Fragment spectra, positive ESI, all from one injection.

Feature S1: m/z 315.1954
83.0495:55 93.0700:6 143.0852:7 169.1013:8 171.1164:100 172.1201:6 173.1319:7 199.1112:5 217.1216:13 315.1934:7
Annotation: Low-mass fragments fit 169.1013 C13H13+, 93.0700 C7H9+, 83.0495 C5H7O+. No formula scored well. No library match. RT = 4.1 min

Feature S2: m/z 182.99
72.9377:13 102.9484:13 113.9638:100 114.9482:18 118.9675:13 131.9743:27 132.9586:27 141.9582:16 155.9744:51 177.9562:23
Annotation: Likely inorganic or metal-containing ion. Estimated probability 0.80. RT = 4.1 min

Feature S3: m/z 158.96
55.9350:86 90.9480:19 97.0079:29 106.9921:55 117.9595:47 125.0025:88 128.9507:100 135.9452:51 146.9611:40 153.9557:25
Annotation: Likely inorganic or metal-containing ion. Estimated probability 0.80. RT = 4.1 min

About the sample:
Sample origin: Euphorbiaceae
Mass spectrometer: Q-Exactive Plus
Study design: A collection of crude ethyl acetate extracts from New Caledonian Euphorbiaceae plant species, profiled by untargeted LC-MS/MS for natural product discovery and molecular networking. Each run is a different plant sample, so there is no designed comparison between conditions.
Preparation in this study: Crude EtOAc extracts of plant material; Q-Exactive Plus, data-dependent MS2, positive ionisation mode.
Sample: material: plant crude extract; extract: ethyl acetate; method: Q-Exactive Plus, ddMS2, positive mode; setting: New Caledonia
Dataset: New Caledonian Euphorbiaceae part1
Accession: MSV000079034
